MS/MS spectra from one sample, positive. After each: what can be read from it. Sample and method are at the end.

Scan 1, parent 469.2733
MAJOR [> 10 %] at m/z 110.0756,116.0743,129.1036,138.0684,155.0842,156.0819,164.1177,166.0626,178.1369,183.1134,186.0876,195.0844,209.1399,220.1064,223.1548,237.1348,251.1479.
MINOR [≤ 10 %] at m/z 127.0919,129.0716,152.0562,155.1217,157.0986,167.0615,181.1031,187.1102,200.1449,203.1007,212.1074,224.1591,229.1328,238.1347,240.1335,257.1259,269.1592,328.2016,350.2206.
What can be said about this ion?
C21H37N6O6+; most likely C21H36N6O6 as [M+H]+. No structure assigned. Confidence 0.94. Eluted at 150 s.
Candidates for C21H36N6O6 [M+H]+, with the chance of each: CCC(C)C(NC(=O)C(Cc1cnc[nH]1)NC(=O)C(N)C(C)C)C(=O)NC(C(=O)O)C(C)O (in silico): 0.11; CC(C)CC(NC(=O)C(Cc1cnc[nH]1)NC(=O)C(N)C(C)C)C(=O)NC(C(=O)O)C(C)O (in silico): 0.05; none of these: 0.84
Assigned peaks: 138.0684 C8H10O2+•; 156.0819 C11H10N+; 164.1177 C9H14N3+; 166.0626 C9H10O3+•; 167.0615 C11H7N2+; 183.1134 C9H15N2O2+; 186.0876 C7H12N3O3+; 209.1399 C10H17N4O+; 212.1074 C14H14NO+; 229.1328 C14H17N2O+; 238.1347 C15H16N3+; 328.2016 C19H26N3O2+ loss of C2H11N3O4

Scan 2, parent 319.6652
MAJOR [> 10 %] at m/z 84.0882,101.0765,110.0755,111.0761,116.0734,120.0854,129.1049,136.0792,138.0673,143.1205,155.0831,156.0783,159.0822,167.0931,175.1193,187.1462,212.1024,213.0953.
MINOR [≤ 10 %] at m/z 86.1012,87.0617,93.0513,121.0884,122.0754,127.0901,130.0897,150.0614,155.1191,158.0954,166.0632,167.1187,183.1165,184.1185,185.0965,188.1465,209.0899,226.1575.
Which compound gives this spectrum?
No confident formula. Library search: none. Eluted at 151 s.

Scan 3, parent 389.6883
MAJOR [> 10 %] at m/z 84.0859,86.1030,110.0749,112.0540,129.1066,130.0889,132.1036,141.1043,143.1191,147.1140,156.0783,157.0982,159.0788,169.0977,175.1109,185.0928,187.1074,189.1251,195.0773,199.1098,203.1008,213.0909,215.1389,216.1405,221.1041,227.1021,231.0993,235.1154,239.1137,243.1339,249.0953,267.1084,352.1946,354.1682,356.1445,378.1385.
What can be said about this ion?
No confident formula. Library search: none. Eluted at 151 s.

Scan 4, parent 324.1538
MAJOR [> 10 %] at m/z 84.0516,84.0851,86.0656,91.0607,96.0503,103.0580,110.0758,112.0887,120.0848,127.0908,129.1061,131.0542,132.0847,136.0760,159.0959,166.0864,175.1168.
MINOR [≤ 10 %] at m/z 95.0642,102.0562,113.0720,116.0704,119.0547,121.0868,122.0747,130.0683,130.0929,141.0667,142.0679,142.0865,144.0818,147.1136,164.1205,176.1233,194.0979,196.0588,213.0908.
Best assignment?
Ion formula C15H22N3O5+; adduct and structure open. A better scan would help confirm this. Much of the strong signal is not assigned to this ion. Eluted at 153 s.

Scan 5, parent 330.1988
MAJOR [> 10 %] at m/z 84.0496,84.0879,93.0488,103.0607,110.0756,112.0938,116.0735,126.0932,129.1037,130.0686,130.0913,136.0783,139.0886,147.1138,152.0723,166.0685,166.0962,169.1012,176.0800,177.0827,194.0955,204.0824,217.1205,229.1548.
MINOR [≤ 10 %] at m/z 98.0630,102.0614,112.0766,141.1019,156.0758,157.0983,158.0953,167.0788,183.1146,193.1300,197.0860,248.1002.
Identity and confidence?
Low-mass fragments fit 169.1012 C13H13+, 112.0766 C6H10NO+. No confident formula. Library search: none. Eluted at 153 s.

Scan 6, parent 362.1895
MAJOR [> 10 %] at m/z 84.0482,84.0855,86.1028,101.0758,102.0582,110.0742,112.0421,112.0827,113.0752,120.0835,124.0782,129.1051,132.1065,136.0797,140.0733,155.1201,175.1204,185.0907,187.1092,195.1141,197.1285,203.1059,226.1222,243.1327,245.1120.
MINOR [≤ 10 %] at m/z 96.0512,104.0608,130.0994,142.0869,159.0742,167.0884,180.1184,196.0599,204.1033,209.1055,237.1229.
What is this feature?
Ion formula C15H28N3O7+; adduct and structure open. A better scan would help confirm this. Much of the strong signal is not assigned to this ion. Eluted at 154 s.

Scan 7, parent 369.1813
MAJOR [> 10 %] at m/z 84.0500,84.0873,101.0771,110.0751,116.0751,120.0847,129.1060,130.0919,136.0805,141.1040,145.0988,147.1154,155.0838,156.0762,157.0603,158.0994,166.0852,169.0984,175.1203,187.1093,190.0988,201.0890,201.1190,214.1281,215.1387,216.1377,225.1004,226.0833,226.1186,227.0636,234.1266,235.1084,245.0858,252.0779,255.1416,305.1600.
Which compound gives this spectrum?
Low-mass fragments fit 157.0603 C6H9N2O3+, 156.0762 C6H10N3O2+. No confident formula. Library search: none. Eluted at 155 s.

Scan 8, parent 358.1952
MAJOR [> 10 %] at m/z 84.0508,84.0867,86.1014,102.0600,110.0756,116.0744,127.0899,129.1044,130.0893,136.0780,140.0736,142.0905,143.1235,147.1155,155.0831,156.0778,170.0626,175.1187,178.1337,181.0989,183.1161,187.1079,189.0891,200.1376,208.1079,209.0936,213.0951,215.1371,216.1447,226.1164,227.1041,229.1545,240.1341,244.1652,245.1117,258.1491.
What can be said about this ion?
Ion formula probably C16H28N3O6+. A better scan would help confirm this. Eluted at 155 s.

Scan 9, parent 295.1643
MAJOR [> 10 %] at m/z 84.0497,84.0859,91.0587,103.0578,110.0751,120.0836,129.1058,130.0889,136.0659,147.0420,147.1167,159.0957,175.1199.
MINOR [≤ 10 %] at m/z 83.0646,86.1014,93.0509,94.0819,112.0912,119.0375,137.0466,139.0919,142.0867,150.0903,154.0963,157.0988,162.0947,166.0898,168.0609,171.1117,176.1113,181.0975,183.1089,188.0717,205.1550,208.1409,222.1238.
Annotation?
Ion formula probably C15H23N2O4+. A better scan would help confirm this. Much of the strong signal is not assigned to this ion. Eluted at 155 s.

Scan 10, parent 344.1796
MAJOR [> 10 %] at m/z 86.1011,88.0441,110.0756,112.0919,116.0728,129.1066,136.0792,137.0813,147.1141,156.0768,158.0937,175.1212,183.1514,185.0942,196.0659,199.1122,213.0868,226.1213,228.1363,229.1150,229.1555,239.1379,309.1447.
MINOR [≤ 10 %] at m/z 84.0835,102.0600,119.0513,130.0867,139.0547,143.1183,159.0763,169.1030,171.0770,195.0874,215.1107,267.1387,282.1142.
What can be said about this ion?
Ion formula probably C15H26N3O6+. Another ion of the same compound would help confirm this. Eluted at 156 s.

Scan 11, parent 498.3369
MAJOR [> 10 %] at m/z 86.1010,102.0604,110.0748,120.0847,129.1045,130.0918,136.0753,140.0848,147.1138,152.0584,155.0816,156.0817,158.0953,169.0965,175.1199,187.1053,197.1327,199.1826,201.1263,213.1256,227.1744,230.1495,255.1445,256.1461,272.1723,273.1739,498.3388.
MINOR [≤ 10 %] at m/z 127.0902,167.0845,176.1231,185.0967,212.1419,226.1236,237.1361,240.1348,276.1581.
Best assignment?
C23H44N7O5+; most likely C23H43N7O5 as [M+H]+. No structure assigned. Class: Polypeptides. Confidence 0.86. Eluted at 156 s.
Candidates for C23H43N7O5 [M+H]+, with the chance of each: CCC(C)C(N)C(=O)NC(C(=O)N1CCCC1C(=O)NC(CCCNC(=N)N)C(=O)O)C(C)CC (in silico): 0.05; CCC(C)C(NC(=O)C(N)CC(C)C)C(=O)N1CCCC1C(=O)NC(CCCNC(=N)N)C(=O)O (in silico): 0.03; CCC(C)C(N)C(=O)NC(CC(C)C)C(=O)N1CCCC1C(=O)NC(CCCNC(=N)N)C(=O)O (in silico): 0.03; none of these: 0.89
Assigned peaks: 136.0753 C8H10NO+; 147.1138 C6H15N2O2+; 152.0584 C7H8N2O2+•; 155.0816 C7H11N2O2+; 156.0817 C11H10N+; 169.0965 C8H13N2O2+; 175.1199 C6H15N4O2+; 185.0967 C13H13O+; 197.1327 C15H17+; 201.1263 C12H15N3+•; 213.1256 C13H15N3+•; 226.1236 C15H16NO+; 230.1495 C10H20N3O3+; 240.1348 C11H18N3O3+; 255.1445 C11H19N4O3+; 272.1723 C11H22N5O3+; 498.3388 C23H44N7O5+ (precursor)

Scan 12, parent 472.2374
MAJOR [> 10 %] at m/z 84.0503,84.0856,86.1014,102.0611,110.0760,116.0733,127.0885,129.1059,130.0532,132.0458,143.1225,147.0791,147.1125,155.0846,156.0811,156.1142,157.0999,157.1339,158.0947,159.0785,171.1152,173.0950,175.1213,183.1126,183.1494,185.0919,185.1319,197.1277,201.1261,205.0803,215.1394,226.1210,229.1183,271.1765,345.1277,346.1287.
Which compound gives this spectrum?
Low-mass fragments fit 157.1339 C8H17N2O+, 156.0811 C11H10N+, 147.1125 C6H15N2O2+. No confident formula. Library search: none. Eluted at 158 s.

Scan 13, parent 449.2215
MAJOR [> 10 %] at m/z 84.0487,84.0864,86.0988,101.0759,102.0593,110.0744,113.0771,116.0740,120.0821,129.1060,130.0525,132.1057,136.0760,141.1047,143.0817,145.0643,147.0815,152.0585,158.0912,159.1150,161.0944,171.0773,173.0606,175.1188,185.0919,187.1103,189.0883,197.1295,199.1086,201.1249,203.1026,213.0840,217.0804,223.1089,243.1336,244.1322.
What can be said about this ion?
Ion formula probably C18H33N4O9+. Confidence 0.51. Eluted at 160 s.
Assigned peaks: 130.0525 C8H6N2+•; 136.0760 C8H10NO+; 143.0817 C6H11N2O2+; 145.0643 C10H9O+; 147.0815 C10H11O+; 152.0585 C7H8N2O2+•; 161.0944 C9H11N3+•; 171.0773 C7H11N2O3+; 173.0606 C11H9O2+; 175.1188 C6H15N4O2+; 185.0919 C8H13N2O3+; 187.1103 C11H13N3+•; 197.1295 C10H17N2O2+; 199.1086 C9H15N2O3+; 203.1026 C8H15N2O4+; 213.0840 C4H13N4O6+; 223.1089 C11H15N2O3+; 243.1336 C11H19N2O4+

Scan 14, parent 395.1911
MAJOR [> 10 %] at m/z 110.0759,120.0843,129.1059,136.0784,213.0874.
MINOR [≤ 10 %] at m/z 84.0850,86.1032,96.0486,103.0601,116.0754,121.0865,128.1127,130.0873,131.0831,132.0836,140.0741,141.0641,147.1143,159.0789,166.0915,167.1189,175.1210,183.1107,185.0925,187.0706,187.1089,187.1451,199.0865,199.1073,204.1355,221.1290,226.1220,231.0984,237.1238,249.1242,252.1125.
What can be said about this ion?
Low-mass fragments fit 167.1189 C9H15N2O+, 130.0873 C6H12NO2+. No confident formula. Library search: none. Eluted at 161 s.

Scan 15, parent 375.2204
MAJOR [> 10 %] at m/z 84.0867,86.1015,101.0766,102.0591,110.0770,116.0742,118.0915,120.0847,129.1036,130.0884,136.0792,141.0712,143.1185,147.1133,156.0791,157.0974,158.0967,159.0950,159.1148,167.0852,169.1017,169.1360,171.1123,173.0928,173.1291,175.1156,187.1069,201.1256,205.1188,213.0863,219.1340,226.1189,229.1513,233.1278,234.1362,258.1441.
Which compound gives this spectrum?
Low-mass fragments fit 169.1017 C13H13+, 158.0967 C11H12N+, 157.0974 C7H13N2O2+, 143.1185 C7H15N2O+. No confident formula. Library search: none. Eluted at 162 s.

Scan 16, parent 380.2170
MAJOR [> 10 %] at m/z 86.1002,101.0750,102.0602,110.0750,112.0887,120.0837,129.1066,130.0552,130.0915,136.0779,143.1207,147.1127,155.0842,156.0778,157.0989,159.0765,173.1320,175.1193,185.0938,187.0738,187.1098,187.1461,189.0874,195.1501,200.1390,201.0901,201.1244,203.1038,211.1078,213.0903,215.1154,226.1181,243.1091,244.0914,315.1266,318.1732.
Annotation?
Low-mass fragments fit 173.1320 C13H17+, 159.0765 C6H11N2O3+, 147.1127 C6H15N2O2+. No confident formula. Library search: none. Eluted at 162 s.

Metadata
Source: Mus musculus
Mass spectrometer: maXis 4G
Extract: methanol-water (7:3)
Treatment: taurocholic acid gavage
Material: ileum
Title: Bile acids gavage experiment
Tags: bile acids, mice
